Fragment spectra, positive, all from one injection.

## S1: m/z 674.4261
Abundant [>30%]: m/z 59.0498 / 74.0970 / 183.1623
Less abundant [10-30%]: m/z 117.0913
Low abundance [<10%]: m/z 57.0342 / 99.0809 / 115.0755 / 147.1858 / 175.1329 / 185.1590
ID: By mass alone: 117.0913 C6H13O2+, 74.0970 C4H12N+. RT 4.5 min.

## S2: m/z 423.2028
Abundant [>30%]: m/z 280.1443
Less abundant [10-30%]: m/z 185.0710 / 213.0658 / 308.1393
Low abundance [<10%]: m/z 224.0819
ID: [M+H]+ of C23H26N4O4; a weak lead is CC(C)CC(NC(=O)c1cc2c(cn1)[nH]c1ccccc12)C(=O)N1CCCC1C(=O)O or something close to it. Class: Carboxylic acids and derivatives. Confidence 0.65. RT 4.6 min.
Peak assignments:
185.0710: C11H9N2O+
213.0658: C12H9N2O2+
280.1443: C17H18N3O+
308.1393: C18H18N3O2+
Chance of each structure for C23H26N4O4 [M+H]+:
CC(C)CC(NC(=O)c1cc2c(cn1)[nH]c1ccccc12)C(=O)N1CCCC1C(=O)O, p=65%
CCC(C)C(NC(=O)c1cc2c(cn1)[nH]c1ccccc12)C(=O)N1CCCC1C(=O)O, p=6%
none of these, p=29%

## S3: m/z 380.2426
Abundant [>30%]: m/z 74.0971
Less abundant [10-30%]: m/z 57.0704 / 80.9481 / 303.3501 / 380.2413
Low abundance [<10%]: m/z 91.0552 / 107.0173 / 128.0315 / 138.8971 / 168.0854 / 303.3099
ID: Ion formula probably C21H34NO5+. Class: Carboxylic acids and derivatives. This scan alone may not settle the call. Confidence 0.76. RT 4.5 min.
Peak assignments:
57.0704: C4H9+
74.0971: C4H12N+
91.0552: C7H7+
380.2413: C21H34NO5+ precursor

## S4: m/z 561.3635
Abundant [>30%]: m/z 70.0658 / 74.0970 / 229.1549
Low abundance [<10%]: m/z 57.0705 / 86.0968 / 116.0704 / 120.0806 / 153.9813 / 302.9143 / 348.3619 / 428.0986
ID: By mass alone: 120.0806 C8H10N+, 116.0704 C5H10NO2+. RT 4.4 min.

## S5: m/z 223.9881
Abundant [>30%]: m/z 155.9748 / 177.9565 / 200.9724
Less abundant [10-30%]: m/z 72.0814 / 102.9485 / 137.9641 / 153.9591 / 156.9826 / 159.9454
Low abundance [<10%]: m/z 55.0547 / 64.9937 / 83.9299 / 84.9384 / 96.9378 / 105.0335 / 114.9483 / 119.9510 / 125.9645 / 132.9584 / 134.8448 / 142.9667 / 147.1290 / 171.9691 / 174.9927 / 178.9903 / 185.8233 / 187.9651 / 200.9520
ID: Reads as inorganic or metal-containing ion. Confidence 0.80. RT 4.4 min.

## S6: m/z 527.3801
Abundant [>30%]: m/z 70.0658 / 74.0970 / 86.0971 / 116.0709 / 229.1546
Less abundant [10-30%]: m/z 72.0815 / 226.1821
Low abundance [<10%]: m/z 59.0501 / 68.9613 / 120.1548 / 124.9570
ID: By mass alone: 116.0709 C5H10NO2+, 74.0970 C4H12N+. RT 4.4 min.

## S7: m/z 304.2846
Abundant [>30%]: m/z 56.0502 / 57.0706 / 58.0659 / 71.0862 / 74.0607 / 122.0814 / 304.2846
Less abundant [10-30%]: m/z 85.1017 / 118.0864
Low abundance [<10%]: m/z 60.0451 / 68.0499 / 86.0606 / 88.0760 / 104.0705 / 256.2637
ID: [M+H]+ of C17H37NO3; a weak lead is N,N-bis(2-hydroxyethyl)tridecan-1-amine oxide, CCCCCCCCCCCCC[N+]([O-])(CCO)CCO or something close to it. Confidence 0.52. RT 4.4 min.
Peak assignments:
56.0502: C3H6N+
57.0706: C4H9+
58.0659: C3H8N+
60.0451: C2H6NO+
71.0862: C5H11+
74.0607: C3H8NO+
85.1017: C6H13+
86.0606: C4H8NO+
118.0864: C5H12NO2+
122.0814: C4H12NO3+
256.2637: C16H34NO+ (loss of CH4O2)
304.2846: C17H38NO3+ precursor
Chance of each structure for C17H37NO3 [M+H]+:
N,N-bis(2-hydroxyethyl)tridecan-1-amine oxide, CCCCCCCCCCCCC[N+]([O-])(CCO)CCO, p=52%
CCCCCCCCCCCC(C)[N+]([O-])(CCO)CCO (in silico), p=3%
none of these, p=45%

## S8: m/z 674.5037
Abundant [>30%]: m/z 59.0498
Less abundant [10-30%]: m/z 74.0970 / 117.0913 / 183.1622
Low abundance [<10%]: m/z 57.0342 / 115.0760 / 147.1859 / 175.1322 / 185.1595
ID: [M+NH4]+ of C33H68O12, probably PPG (11), CC(O)COC(C)COC(C)COC(C)COC(C)COC(C)COC(C)COC(C)COC(C)COC(C)COC(C)CO. Class: Organooxygen compounds. Confidence 0.88. RT 4.4 min.
Peak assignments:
57.0342: C3H5O+
59.0498: C3H7O+
117.0913: C6H13O2+
Chance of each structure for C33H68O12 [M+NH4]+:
PPG (11), CC(O)COC(C)COC(C)COC(C)COC(C)COC(C)COC(C)COC(C)COC(C)COC(C)COC(C)CO, p=88%
none of these, p=12%

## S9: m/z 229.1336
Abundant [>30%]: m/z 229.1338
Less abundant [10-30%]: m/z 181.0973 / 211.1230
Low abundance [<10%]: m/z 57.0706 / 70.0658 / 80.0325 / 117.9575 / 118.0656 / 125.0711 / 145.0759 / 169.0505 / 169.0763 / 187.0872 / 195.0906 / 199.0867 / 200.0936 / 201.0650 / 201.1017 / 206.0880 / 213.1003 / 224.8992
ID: Ion formula probably C14H17N2O+. Confidence 0.64. RT 4.4 min.
Peak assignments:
57.0706: C4H9+
70.0658: C4H8N+
118.0656: C8H8N+
125.0711: C6H9N2O+
145.0759: C9H9N2+ (loss of C5H8O)
169.0763: C11H9N2+ (loss of C3H8O)
187.0872: C11H11N2O+ (loss of C3H6)
199.0867: C12H11N2O+ (loss of C2H6)
201.1017: C12H13N2O+ (loss of C2H4)
211.1230: C14H15N2+ (loss of H2O)
229.1338: C14H17N2O+ precursor

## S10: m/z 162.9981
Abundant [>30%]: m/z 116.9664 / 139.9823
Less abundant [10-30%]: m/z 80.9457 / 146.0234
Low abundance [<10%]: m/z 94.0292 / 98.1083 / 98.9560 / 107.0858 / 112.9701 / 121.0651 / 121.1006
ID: Reads as inorganic or metal-containing ion. Confidence 0.80. RT 4.5 min.

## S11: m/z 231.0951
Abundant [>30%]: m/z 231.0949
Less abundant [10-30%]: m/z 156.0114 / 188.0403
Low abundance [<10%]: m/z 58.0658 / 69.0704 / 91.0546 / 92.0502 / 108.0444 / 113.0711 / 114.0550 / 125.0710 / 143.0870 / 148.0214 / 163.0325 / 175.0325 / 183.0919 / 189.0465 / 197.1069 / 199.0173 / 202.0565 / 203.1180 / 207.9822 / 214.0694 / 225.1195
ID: Precursor loses CH4S to 183.0919, C4H8 to 175.0325, C5H8 to 163.0325. By mass alone: 91.0546 C7H7+. RT 4.5 min.

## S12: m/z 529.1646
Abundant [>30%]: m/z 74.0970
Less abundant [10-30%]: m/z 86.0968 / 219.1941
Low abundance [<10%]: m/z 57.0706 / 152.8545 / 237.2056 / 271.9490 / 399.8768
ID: By mass alone: 86.0968 C5H12N+, 74.0970 C4H12N+. RT 4.5 min.

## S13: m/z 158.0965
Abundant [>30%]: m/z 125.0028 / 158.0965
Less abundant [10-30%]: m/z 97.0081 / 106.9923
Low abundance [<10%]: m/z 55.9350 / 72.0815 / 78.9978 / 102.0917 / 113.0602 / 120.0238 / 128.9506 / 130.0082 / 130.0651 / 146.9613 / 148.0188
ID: No annotation. RT 4.5 min.

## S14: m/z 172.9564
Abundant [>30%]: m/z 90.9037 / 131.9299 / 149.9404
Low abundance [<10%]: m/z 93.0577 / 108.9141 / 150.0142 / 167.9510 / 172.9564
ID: Reads as inorganic or metal-containing ion. Confidence 0.80. RT 4.4 min.

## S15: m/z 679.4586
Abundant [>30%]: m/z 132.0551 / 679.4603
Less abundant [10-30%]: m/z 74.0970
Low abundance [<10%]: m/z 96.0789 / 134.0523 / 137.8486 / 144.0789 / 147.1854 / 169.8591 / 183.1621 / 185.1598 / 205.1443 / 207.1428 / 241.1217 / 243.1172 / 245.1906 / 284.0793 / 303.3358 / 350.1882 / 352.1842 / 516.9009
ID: [M+Na]+ of C33H68O12, probably PPG (11), CC(O)COC(C)COC(C)COC(C)COC(C)COC(C)COC(C)COC(C)COC(C)COC(C)COC(C)CO. Class: Organooxygen compounds. This ion alone may not settle the call. Confidence 0.77. RT 4.4 min.
Peak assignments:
205.1443: C10H21O4+ (piece *COC(C)COC(C)COC(C)CO)
243.1172: C19H15+
679.4603: C33H68NaO12+ precursor

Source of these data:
Species: Bacillus subtilis
Treatment: asulam
Data set: ChemProp2-Xenobiotic Metabolism
Keywords: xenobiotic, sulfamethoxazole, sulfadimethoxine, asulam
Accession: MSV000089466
